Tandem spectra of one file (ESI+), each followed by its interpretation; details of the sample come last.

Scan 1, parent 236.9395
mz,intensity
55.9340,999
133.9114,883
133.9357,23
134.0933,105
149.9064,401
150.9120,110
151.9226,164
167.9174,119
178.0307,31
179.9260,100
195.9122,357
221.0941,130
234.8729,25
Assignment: Likely inorganic or metal-containing ion. Observed at 26 s.

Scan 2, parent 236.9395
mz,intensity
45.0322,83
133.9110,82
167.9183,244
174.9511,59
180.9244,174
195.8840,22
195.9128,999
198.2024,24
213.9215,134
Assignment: Likely inorganic or metal-containing ion. Observed at 24 s.

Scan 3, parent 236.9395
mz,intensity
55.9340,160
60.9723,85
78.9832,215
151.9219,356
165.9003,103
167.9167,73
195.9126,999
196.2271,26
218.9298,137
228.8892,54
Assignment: Likely inorganic or metal-containing ion. Observed at 26 s.

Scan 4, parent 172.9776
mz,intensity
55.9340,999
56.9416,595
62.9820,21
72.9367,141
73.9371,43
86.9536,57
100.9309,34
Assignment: Likely inorganic or metal-containing ion. Observed at 24 s.

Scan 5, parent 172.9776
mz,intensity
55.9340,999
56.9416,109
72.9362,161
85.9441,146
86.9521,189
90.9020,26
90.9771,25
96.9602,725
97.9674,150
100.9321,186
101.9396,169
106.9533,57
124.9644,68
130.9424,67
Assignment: Likely inorganic or metal-containing ion. Observed at 24 s.

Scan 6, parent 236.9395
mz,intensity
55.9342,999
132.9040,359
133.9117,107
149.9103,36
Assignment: Likely inorganic or metal-containing ion. Observed at 24 s.

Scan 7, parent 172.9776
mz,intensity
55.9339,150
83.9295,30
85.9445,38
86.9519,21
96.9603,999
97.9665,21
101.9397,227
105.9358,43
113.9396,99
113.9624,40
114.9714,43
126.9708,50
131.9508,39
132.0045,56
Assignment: Likely inorganic or metal-containing ion. Observed at 25 s.

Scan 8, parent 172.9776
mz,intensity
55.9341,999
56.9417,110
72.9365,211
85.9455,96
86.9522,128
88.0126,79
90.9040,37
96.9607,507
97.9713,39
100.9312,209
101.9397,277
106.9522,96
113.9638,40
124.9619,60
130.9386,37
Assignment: Likely inorganic or metal-containing ion. Observed at 25 s.

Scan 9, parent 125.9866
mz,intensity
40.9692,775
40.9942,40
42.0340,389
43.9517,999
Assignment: Likely inorganic or metal-containing ion. Observed at 26 s.

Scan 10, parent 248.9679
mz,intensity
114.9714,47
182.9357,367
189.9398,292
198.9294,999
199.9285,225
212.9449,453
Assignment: Likely inorganic or metal-containing ion. Observed at 25 s.

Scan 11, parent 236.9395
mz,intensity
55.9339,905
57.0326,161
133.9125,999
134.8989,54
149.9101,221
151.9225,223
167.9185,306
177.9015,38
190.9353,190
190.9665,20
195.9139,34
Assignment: Likely inorganic or metal-containing ion. Observed at 24 s.

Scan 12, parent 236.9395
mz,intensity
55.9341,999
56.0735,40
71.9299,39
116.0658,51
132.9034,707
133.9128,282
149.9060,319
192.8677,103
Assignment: Likely inorganic or metal-containing ion. Observed at 26 s.

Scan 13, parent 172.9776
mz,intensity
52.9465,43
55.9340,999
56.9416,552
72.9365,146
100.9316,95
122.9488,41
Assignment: Likely inorganic or metal-containing ion. Observed at 26 s.

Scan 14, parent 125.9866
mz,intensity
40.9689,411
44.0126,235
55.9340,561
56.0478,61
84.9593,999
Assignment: Likely inorganic or metal-containing ion. Observed at 24 s.

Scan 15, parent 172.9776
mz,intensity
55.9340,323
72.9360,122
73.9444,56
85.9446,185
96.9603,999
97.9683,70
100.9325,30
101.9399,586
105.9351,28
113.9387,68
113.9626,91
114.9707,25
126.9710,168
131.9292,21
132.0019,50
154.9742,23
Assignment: Likely inorganic or metal-containing ion. Observed at 24 s.

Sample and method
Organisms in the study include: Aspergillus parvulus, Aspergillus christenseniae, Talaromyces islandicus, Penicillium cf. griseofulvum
MS platform: 6545 Q-TOF LC/MS
Project: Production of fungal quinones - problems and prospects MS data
